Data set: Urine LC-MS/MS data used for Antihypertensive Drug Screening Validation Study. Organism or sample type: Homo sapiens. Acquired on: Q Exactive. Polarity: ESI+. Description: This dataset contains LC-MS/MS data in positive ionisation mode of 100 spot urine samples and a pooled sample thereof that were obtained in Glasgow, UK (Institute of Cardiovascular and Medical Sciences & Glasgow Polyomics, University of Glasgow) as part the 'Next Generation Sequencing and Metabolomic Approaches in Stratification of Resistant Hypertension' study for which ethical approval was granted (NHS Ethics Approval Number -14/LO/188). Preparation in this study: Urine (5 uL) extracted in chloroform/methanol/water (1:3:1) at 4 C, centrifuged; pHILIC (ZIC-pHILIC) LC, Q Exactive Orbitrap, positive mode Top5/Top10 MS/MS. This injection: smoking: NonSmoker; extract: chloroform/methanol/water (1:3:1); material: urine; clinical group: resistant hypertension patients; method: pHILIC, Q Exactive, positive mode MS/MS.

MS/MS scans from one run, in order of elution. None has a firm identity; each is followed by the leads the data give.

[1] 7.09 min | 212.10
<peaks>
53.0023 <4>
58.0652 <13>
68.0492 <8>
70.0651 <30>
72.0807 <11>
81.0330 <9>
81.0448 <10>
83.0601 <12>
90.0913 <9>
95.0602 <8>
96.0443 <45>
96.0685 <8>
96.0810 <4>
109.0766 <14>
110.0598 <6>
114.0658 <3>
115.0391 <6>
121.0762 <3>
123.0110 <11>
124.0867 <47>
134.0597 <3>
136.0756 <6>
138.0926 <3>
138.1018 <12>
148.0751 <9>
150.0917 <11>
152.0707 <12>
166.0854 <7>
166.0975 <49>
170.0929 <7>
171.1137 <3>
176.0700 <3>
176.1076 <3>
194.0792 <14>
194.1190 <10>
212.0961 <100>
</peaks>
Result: Fragments with one fitting formula: 150.0917 C9H12NO+, 115.0391 C5H7O3+, 114.0658 C4H8N3O+, 90.0913 C4H12NO+, 83.0601 C4H7N2+, 72.0807 C4H10N+, 70.0651 C4H8N+, 68.0492 C4H6N+, 58.0652 C3H8N+. Commonly read as 70.0651 (proline immonium), though other structures fit.

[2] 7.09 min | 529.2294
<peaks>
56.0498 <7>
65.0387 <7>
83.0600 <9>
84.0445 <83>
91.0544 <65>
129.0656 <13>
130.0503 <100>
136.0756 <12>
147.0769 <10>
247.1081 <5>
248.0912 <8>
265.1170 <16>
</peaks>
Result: Fragments with one fitting formula: 136.0756 C8H10NO+, 130.0503 C5H8NO3+, 129.0656 C5H9N2O2+, 91.0544 C7H7+, 84.0445 C4H6NO+, 83.0600 C4H7N2+, 65.0387 C5H5+, 56.0498 C3H6N+. Commonly read as 91.0544 (benzyl or tropylium), 84.0445 (glutamate or glutamine fragment), though other structures fit.

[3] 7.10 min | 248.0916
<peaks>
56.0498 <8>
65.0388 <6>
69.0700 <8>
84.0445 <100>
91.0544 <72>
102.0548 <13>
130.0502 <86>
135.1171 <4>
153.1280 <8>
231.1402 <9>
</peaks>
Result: Fragments with one fitting formula: 130.0502 C5H8NO3+, 102.0548 C4H8NO2+, 91.0544 C7H7+, 84.0445 C4H6NO+, 69.0700 C5H9+, 65.0388 C5H5+, 56.0498 C3H6N+. Commonly read as 91.0544 (benzyl or tropylium), 84.0445 (glutamate or glutamine fragment), though other structures fit.

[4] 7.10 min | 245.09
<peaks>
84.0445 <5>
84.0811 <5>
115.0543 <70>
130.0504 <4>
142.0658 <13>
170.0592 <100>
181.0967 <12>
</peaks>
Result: Fragments with one fitting formula: 115.0543 C9H7+, 84.0445 C4H6NO+.

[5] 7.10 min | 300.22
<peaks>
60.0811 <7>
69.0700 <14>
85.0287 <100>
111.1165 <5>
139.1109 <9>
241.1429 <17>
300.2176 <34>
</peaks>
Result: Fragments with one fitting formula: 111.1165 C8H15+, 85.0287 C4H5O2+, 69.0700 C5H9+, 60.0811 C3H10N+. Commonly read as 85.0287 (the acylcarnitine marker), though other structures fit.

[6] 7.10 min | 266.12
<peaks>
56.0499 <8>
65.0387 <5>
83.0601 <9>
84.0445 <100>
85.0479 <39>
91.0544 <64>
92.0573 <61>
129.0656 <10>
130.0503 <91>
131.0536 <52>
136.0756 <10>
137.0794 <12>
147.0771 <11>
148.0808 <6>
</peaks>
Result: Fragments with one fitting formula: 136.0756 C8H10NO+, 91.0544 C7H7+, 84.0445 C4H6NO+, 65.0387 C5H5+, 56.0499 C3H6N+. Commonly read as 91.0544 (benzyl or tropylium), 84.0445 (glutamate or glutamine fragment), though other structures fit.

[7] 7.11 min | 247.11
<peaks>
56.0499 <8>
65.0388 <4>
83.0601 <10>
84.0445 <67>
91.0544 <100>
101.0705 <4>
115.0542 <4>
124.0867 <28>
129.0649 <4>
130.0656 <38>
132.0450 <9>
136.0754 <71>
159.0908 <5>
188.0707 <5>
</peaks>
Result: Fragments with one fitting formula: 91.0544 C7H7+, 84.0445 C4H6NO+, 83.0601 C4H7N2+, 56.0499 C3H6N+. Commonly read as 91.0544 (benzyl or tropylium), 84.0445 (glutamate or glutamine fragment), though other structures fit.

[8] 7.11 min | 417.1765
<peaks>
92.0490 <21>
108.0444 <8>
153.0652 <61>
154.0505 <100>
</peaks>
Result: Fragments with one fitting formula: 108.0444 C6H6NO+, 92.0490 C6H6N+.

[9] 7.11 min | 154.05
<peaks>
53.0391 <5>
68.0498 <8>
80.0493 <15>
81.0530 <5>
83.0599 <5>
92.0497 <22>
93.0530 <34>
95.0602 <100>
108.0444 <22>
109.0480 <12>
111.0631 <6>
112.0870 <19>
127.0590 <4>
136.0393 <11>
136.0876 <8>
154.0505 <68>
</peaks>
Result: Fragments with one fitting formula: 108.0444 C6H6NO+, 92.0497 C6H6N+, 80.0493 C5H6N+, 68.0498 C4H6N+.

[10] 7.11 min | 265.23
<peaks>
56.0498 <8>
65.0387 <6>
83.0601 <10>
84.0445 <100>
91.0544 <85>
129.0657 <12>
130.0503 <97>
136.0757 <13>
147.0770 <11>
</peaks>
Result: Fragments with one fitting formula: 65.0387 C5H5+, 56.0498 C3H6N+.

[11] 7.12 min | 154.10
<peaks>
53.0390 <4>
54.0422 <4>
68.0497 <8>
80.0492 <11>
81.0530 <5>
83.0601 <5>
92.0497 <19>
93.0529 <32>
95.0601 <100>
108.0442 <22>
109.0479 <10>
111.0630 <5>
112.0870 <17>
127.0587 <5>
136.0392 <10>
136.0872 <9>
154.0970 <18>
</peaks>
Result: Not annotated.

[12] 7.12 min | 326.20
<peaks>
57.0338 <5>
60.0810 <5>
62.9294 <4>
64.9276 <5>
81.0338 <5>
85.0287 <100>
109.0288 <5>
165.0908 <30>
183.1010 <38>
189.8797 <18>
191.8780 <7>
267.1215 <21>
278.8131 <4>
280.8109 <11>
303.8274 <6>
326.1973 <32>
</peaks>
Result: Fragments with one fitting formula: 109.0288 C6H5O2+, 85.0287 C4H5O2+, 57.0338 C3H5O+. Commonly read as 85.0287 (the acylcarnitine marker), though other structures fit.

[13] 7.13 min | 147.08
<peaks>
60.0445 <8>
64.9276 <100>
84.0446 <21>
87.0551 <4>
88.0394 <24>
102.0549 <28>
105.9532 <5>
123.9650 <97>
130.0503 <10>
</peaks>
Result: Unassigned.

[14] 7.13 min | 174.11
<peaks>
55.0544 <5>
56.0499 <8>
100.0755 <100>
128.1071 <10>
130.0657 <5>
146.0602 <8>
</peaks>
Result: Fragments with one fitting formula: 100.0755 C5H10NO+.

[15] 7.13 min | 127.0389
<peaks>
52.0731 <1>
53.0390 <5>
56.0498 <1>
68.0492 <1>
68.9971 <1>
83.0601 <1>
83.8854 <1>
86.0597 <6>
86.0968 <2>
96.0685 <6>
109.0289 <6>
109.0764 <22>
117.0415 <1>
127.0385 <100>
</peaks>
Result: Fragments with one fitting formula: 53.0390 C4H5+.

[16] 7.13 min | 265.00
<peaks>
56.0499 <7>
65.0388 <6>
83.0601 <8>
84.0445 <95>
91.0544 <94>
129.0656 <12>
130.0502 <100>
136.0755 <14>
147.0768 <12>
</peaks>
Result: Fragments with one fitting formula: 65.0388 C5H5+, 56.0499 C3H6N+.
